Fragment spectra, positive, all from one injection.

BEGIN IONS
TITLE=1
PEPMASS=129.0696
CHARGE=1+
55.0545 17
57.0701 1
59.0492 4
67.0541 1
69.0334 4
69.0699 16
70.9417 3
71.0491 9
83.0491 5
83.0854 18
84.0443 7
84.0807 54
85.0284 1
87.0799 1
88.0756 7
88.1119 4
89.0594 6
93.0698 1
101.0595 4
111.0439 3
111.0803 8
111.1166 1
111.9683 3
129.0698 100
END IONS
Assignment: Small ions: 55.0545 C4H7+. RT = 6.1 min

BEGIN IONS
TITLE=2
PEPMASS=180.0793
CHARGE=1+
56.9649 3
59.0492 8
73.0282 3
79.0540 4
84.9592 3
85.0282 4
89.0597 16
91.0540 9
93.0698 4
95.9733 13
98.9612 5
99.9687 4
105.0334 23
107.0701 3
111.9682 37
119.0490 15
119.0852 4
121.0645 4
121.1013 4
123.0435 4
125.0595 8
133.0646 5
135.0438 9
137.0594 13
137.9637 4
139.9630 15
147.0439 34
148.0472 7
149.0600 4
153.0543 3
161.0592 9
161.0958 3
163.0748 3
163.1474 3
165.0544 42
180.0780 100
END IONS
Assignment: Small ions: 153.0543 C8H9O3+, 125.0595 C7H9O2+, 123.0435 C7H7O2+, 121.0645 C8H9O+, 119.0852 C9H11+, 91.0540 C7H7+, 89.0597 C4H9O2+, 79.0540 C6H7+, 73.0282 C3H5O2+, 59.0492 C3H7O+. Possible markers: 91.0540 (benzyl or tropylium), 89.0597 (polyethylene glycol unit). RT = 5.6 min

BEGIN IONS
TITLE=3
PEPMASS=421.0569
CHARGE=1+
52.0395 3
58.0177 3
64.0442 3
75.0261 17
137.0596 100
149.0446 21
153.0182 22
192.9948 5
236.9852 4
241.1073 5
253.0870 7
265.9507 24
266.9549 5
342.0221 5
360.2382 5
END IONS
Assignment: Small ions: 149.0446 C5H9O5+, 137.0596 C8H9O2+. RT = 5.9 min

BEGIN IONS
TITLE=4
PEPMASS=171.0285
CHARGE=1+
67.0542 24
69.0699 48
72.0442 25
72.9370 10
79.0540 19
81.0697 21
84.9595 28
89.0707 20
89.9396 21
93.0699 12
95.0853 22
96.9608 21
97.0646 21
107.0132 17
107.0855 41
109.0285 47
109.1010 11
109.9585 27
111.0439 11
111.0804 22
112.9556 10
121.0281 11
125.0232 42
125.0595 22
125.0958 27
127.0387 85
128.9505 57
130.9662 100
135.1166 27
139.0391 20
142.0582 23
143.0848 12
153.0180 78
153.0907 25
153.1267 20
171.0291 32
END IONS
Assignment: Composition C7H7O5+; not identified further. Some main peaks are unassigned, so the spectrum may be mixed. RT = 6.1 min

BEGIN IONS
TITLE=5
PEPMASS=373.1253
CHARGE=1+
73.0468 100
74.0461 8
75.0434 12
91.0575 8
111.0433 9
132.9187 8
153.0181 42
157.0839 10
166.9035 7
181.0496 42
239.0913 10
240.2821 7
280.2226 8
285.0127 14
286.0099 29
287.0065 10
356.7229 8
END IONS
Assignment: Likely siloxane background ion. This scan alone may not settle the call. (p = 0.93). RT = 5.9 min

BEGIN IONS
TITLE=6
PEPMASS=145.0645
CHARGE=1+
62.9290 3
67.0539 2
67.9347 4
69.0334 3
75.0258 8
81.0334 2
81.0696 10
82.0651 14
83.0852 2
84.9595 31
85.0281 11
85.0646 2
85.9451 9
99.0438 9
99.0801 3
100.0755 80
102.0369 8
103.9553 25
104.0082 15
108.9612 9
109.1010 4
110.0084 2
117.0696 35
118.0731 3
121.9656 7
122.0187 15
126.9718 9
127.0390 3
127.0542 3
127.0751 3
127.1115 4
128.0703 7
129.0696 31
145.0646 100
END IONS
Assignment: Composition C10H9O+; not identified further. This ion alone may not settle the call. Some main peaks are unassigned, so the spectrum may be mixed. RT = 6.2 min

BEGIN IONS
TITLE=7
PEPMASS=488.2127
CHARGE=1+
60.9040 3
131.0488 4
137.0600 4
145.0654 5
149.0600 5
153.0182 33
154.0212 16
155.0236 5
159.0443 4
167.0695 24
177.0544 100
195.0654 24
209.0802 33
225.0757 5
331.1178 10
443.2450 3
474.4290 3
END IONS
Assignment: C22H34NO11+; most likely C22H30O11 as [M+NH4]+. No structure assigned. (p = 0.86). RT = 5.4 min.
Assigned peaks: 137.0600 = C8H9O2+; 145.0654 = C10H9O+; 149.0600 = C9H9O2+; 153.0182 = C7H5O4+; 159.0443 = C10H7O2+; 167.0695 = C9H11O3+; 177.0544 = C10H9O3+; 195.0654 = C10H11O4+; 209.0802 = C11H13O4+; 225.0757 = C11H13O5+

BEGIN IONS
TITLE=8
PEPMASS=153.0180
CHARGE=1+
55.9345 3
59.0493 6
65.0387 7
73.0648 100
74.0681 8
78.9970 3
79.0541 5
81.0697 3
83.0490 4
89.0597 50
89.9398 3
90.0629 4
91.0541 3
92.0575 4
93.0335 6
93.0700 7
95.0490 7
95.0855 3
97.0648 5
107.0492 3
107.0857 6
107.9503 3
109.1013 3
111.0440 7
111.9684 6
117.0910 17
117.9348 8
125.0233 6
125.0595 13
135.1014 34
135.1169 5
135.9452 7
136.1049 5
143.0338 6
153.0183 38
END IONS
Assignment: Tentative composition C7H5O4+. Some main peaks are unassigned, so the spectrum may be mixed. RT = 5.7 min

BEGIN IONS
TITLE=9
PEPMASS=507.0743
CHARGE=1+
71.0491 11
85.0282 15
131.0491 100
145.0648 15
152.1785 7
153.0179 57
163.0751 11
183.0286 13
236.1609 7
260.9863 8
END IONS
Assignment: Small ions: 85.0282 C4H5O2+, 71.0491 C4H7O+. RT = 5.4 min

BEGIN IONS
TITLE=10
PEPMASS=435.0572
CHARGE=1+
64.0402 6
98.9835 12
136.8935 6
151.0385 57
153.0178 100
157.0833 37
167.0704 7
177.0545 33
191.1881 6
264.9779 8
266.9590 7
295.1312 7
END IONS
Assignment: Small ions: 167.0704 C9H11O3+, 151.0385 C8H7O3+. RT = 5.3 min

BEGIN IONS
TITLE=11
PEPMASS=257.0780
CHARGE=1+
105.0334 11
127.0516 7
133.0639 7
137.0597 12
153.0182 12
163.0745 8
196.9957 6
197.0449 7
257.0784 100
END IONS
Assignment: Tentative composition C13H14NaO4+. (p = 0.78). RT = 6.2 min.
Possible structures for C13H14O4 [M+Na]+ (probability): 1'-Acetoxychavicol acetate, C=CC(OC(C)=O)c1ccc(OC(C)=O)cc1: 0.13; not listed: 0.87
Assigned peaks: 105.0334 = C7H5O+; 133.0639 = C9H9O+; 137.0597 = C8H9O2+; 153.0182 = C7H5O4+; 163.0745 = C10H11O2+ (loss of C3H3NaO2); 257.0784 = C13H14NaO4+ (precursor)

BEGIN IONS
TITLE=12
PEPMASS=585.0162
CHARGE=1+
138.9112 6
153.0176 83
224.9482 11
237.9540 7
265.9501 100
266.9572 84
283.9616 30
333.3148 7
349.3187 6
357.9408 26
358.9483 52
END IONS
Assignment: Likely inorganic or metal-containing ion. (p = 0.65). RT = 5.2 min

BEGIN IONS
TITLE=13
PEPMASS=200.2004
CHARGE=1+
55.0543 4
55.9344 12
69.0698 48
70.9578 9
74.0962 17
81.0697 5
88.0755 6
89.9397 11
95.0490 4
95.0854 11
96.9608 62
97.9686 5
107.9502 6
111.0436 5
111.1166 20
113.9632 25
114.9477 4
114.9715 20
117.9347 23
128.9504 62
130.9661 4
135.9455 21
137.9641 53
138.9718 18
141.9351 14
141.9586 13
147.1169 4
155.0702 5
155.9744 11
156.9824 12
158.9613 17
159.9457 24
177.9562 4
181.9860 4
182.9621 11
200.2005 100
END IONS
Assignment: Tentative composition C12H26NO+. This spectrum alone may not be enough to confirm it. Some main peaks are unassigned, so the spectrum may be mixed. RT = 5.3 min

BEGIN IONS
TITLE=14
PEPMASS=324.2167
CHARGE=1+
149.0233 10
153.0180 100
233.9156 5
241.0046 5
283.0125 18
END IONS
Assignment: Tentative composition C18H30NO4+. (p = 0.90). RT = 5.7 min.
Assigned peaks: 149.0233 = C8H5O3+; 153.0180 = C7H5O4+

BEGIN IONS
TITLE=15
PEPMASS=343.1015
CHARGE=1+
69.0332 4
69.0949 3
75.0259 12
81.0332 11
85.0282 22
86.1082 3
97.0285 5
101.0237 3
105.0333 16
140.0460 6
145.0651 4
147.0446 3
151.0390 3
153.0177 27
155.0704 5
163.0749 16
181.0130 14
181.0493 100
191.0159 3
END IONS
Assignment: Tentative composition C15H19O9+. (p = 0.72). RT = 5.3 min.
Possible structures for C15H20O10 [M+H-H2O]+ (probability): COc1cc(C(=O)OCC2OC(O)C(O)C(O)C2O)cc(OC)c1O: 0.39; not listed: 0.61
Assigned peaks: 69.0332 = C4H5O+; 81.0332 = C5H5O+; 85.0282 = C4H5O2+; 97.0285 = C5H5O2+; 105.0333 = C7H5O+; 153.0177 = C7H5O4+; 155.0704 = C8H11O3+; 163.0749 = C10H11O2+; 181.0130 = C8H5O5+; 181.0493 = C9H9O4+

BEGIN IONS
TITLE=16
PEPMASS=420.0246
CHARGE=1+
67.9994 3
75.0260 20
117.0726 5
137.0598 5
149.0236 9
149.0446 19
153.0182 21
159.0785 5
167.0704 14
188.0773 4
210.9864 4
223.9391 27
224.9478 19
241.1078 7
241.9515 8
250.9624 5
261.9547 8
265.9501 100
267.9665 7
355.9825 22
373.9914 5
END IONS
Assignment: Small ions: 167.0704 C9H11O3+, 149.0446 C5H9O5+. Tentative formulas, best first: C16H16FKN3O3S2+ (score 0.38, explains 82%). RT = 6.2 min

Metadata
The study covers: Aspergillaceae sp., Meruliaceae sp.
MS platform: Q Exactive Plus
Extract: 50/50 methanol/water
Material: unwetted wood shavings
Title: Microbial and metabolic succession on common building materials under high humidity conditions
Keywords: metabolomics, built environment, wood
